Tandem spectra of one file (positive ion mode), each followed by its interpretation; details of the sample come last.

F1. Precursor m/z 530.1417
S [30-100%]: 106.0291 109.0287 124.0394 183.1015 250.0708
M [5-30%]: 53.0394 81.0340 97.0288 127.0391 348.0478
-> Fragments with one fitting formula: 127.0391 C6H7O3+, 124.0394 C6H6NO2+, 109.0287 C6H5O2+, 97.0288 C5H5O2+, 81.0340 C5H5O+. No formula scored well. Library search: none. Retention time: 572 s.

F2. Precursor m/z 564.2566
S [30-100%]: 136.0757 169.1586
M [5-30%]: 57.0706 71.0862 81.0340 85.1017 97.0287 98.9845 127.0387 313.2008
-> Fragments with one fitting formula: 136.0757 C8H10NO+, 97.0287 C5H5O2+, 85.1017 C6H13+, 81.0340 C5H5O+, 71.0862 C5H11+. Commonly read as 136.0757 (tyrosine immonium), though other structures fit. No formula scored well. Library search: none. Retention time: 575 s.

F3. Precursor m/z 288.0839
S [30-100%]: 85.0289 [C4H5O2+]
M [5-30%]: 60.0815 [C3H10N+] 229.1429 288.0847 [C13H15NNaO5+ (precursor)]
W [0-5%]: 127.1127
-> C13H15NNaO5+; most likely C13H15NO5 as [M+Na]+. No structure assigned. This ion alone may not settle the call. Retention time: 594 s.

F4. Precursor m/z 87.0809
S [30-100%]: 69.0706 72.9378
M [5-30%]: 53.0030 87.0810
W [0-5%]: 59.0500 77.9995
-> Mass differences fit H2O to 69.0706. Fragments with one fitting formula: 69.0706 C5H9+. No formula scored well. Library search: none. Retention time: 592 s.

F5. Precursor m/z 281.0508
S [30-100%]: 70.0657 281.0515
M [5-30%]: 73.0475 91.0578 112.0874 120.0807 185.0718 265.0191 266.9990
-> Reads as siloxane background ion. This scan alone may not settle the call. Retention time: 596 s.

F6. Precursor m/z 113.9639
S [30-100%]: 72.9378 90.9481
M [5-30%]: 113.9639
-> Probably not a sample metabolite as such: iron adduct ion, FeC2H4NO+. Retention time: 590 s.

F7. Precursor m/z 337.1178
S [30-100%]: 94.0291 [C5H4NO+] 198.0912 [C13H12NO+] 226.0862 [C14H12NO2+] 244.0967 [C14H14NO3+]
M [5-30%]: 81.0340 [C5H5O+] 95.0325 144.0444 [C9H6NO+] 156.0805 [C11H10N+] 184.0761 [C12H10NO+] 208.0762 [C14H10NO+]
-> C19H17N2O4+; most likely C19H16N2O4 as [M+H]+. No structure assigned. Retention time: 578 s.

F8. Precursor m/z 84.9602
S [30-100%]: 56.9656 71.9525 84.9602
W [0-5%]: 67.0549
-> Reads as inorganic or metal-containing ion. Retention time: 593 s.

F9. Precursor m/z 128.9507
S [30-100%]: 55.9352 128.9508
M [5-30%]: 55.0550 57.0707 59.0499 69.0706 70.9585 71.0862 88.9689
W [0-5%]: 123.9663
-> No formula scored well. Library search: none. Retention time: 589 s.

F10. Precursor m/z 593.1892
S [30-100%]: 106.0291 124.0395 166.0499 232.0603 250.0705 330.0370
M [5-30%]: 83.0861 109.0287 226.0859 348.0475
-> Fragments with one fitting formula: 124.0395 C6H6NO2+, 109.0287 C6H5O2+, 83.0861 C6H11+. No formula scored well. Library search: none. Retention time: 594 s.

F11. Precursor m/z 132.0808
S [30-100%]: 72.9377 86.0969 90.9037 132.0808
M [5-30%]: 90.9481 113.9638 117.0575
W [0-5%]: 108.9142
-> Tentative composition C9H10N+. Some main peaks are unassigned, so the spectrum may be mixed. Retention time: 576 s.

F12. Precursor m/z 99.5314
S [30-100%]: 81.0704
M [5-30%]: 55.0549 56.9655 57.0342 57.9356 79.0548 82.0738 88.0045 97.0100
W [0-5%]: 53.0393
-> No formula scored well. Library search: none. Retention time: 568 s.

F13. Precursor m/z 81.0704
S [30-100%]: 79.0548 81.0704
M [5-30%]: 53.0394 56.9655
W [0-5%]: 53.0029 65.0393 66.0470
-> Mass differences fit C2H4 to 53.0394. Fragments with one fitting formula: 79.0548 C6H7+, 65.0393 C5H5+. No formula scored well. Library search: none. Retention time: 567 s.

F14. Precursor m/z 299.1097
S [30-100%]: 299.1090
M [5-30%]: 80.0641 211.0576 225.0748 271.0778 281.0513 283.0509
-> Ion formula C12H20NaO7+; adduct and structure open. This scan alone may not settle the call. Retention time: 597 s.

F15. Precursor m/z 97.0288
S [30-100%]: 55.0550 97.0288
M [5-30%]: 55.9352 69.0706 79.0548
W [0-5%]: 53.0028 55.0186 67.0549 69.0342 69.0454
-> C5H5O2+; most likely C5H4O2 as [M+H]+. No structure assigned. Retention time: 566 s.

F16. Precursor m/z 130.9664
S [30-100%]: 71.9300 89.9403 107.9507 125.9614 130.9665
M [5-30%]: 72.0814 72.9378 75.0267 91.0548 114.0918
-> Reads as inorganic or metal-containing ion. Retention time: 602 s.

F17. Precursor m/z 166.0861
S [30-100%]: 120.0810 [C8H10N+]
M [5-30%]: 142.9669 166.0864 [C9H12NO2+ (precursor)]
W [0-5%]: 115.9642 131.0491 [C9H7O+]
-> [M+H]+ of C9H11NO2; a weak lead is Phenylalanine, NC(Cc1ccccc1)C(=O)O or something close to it. Class: Carboxylic acids and derivatives. Retention time: 587 s.
Ranked candidates for C9H11NO2 [M+H]+: Phenylalanine, NC(Cc1ccccc1)C(=O)O: 45% | something else: 55%

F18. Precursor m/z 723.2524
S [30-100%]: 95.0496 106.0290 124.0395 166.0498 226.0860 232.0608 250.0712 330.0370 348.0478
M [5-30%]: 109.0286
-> Fragments with one fitting formula: 124.0395 C6H6NO2+, 109.0286 C6H5O2+, 95.0496 C6H7O+. No formula scored well. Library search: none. Retention time: 595 s.

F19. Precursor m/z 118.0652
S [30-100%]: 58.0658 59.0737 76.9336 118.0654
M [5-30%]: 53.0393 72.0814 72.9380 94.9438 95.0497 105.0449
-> Ion formula C8H8N+; adduct and structure open. Retention time: 594 s.

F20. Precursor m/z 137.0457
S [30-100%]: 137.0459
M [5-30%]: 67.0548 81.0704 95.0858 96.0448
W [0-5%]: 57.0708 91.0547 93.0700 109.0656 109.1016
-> C5H5N4O+; most likely C5H4N4O as [M+H]+. No structure assigned. Retention time: 605 s.

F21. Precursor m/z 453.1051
S [30-100%]: 94.0292 [C5H4NO+]
M [5-30%]: 97.0288 [C5H5O2+] 109.0288 [C6H5O2+] 112.0395 [C5H6NO2+] 118.0654 [C8H8N+] 127.0390 [C6H7O3+] 184.0754 [C12H10NO+] 198.0914 [C13H12NO+] 226.0862 [C14H12NO2+] 244.0971 [C14H14NO3+]
-> [M+H]+ of C19H21N2O9P; a weak lead is O=C(OC1C(OP(=O)(O)O)C(O)C(CO)OC1n1ccc2ccccc21)c1ccc[nH]1 or something close to it. Retention time: 577 s.
Ranked candidates for C19H21N2O9P [M+H]+: O=C(OC1C(OP(=O)(O)O)C(O)C(CO)OC1n1ccc2ccccc21)c1ccc[nH]1: 25% | O=C(OCC1OC(n2ccc3ccccc32)C(O)C(OP(=O)(O)O)C1O)c1ccc[nH]1: 14% | something else: 61%

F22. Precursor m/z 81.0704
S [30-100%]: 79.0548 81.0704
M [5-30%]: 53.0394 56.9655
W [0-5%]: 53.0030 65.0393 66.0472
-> Mass differences fit C2H4 to 53.0394. Fragments with one fitting formula: 79.0548 C6H7+. No formula scored well. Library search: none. Retention time: 591 s.

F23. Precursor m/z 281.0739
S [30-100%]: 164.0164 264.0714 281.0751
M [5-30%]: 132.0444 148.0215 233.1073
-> C16H13N2OS+; most likely C16H12N2OS as [M+H]+. No structure assigned. Retention time: 577 s.

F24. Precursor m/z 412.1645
S [30-100%]: 182.0495 194.0495 250.1119 [C10H20NO4S+]
M [5-30%]: 412.1646 [C17H26N5O5S+ (precursor)]
-> C17H26N5O5S+; most likely C17H25N5O5S as [M+H]+. No structure assigned. Retention time: 587 s.
Ranked candidates for C17H25N5O5S [M+H]+: CSc1nc(NCC=C(C)C)c2ncn(C3OC(CO)C(O)C(O)C3O)c2n1 (in silico): 21% | something else: 79%

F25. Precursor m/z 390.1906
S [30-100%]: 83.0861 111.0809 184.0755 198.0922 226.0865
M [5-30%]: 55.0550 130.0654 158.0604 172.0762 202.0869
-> Tentative formulas, best first: C21H28NO6+, score 0.73. Assuming C21H28NO6+: fragment formulas: 226.0865 C14H12NO2+, 202.0869 C12H12NO2+, 198.0922 C13H12NO+, 184.0755 C12H10NO+, 172.0762 C11H10NO+, 158.0604 C10H8NO+, 111.0809 C7H11O+, 83.0861 C6H11+, 55.0550 C4H7+. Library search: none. Retention time: 574 s.

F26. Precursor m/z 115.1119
S [30-100%]: 55.0550 [C4H7+] 59.0499 [C3H7O+] 72.9378 73.9382
M [5-30%]: 55.9354 69.0708 [C5H9+] 73.0655 [C4H9O+] 74.9385 90.9485 91.9490
-> C7H15O+; most likely C7H14O as [M+H]+. No structure assigned. Retention time: 593 s.
Ranked candidates for C7H14O [M+H]+: 5-Methyl-2-hexanone, CC(=O)CCC(C)C: 20% | Heptanal, CCCCCCC=O: 9% | 4-methyl-2-hexanone, CCC(C)CC(C)=O: 6% | 3-Heptanone, CCCCC(=O)CC: 5% | 5-Methylhexan-3-one, CCC(=O)CC(C)C: 3% | something else: 57%

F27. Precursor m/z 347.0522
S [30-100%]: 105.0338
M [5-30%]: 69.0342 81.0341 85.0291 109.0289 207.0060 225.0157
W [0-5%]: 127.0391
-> Fragments with one fitting formula: 109.0289 C6H5O2+, 85.0291 C4H5O2+, 81.0341 C5H5O+, 69.0342 C4H5O+. No formula scored well. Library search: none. Retention time: 586 s.

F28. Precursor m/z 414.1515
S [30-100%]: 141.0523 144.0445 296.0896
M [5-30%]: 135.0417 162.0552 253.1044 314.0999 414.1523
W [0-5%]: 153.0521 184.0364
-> No formula scored well. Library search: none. Retention time: 599 s.

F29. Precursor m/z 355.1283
S [30-100%]: 94.0292 [C5H4NO+] 226.0862 [C14H12NO2+]
M [5-30%]: 118.0654 [C8H8N+] 130.0652 [C9H8N+] 156.0809 [C11H10N+] 158.0601 [C10H8NO+] 172.0758 [C11H10NO+] 184.0755 [C12H10NO+] 198.0914 [C13H12NO+] 244.0968 [C14H14NO3+]
-> Tentative composition C19H19N2O5+. Retention time: 577 s.

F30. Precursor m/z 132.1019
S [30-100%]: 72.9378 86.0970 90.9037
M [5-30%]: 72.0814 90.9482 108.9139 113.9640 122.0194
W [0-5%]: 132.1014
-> [M+H]+ of C6H13NO2; a weak lead is Leucine, CC(C)CC(N)C(=O)O or something close to it. Some main peaks are unassigned, so the spectrum may be mixed. Retention time: 592 s.

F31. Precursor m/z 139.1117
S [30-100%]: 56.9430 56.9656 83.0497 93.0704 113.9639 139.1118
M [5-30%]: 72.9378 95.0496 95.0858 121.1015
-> Ion formula C9H15O+; adduct and structure open. Retention time: 573 s.

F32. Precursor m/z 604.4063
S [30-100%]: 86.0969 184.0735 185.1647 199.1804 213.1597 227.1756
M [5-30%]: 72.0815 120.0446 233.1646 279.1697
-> Fragments with one fitting formula: 86.0969 C5H12N+, 72.0815 C4H10N+. No formula scored well. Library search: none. Retention time: 604 s.

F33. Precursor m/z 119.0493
S [30-100%]: 91.0547 [C7H7+] 119.0494 [C8H7O+ (precursor)]
M [5-30%]: 65.0392 [C5H5+] 109.0651 117.0704
W [0-5%]: 92.0499
-> Ion formula C8H7O+; adduct and structure open. Retention time: 566 s.
Ranked candidates: Phenylacetic acid, O=C(O)Cc1ccccc1 as [M+H-H2O]+: 30% | 4-ethenylidenecyclohexa-2,5-dien-1-one, C=C=C1C=CC(=O)C=C1 as [M+H]+: 4% | something else: 66%

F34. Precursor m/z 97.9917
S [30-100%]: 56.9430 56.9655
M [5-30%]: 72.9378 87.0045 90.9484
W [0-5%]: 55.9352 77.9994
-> Reads as inorganic or metal-containing ion. Retention time: 584 s.

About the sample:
Sample origin: Caenorhabditis elegans
Acquired on: Q Exactive HF
This injection: material: worm body (endo-metabolome); method: MS2 acquisition: top5; genotype: wild type (N2)
Title: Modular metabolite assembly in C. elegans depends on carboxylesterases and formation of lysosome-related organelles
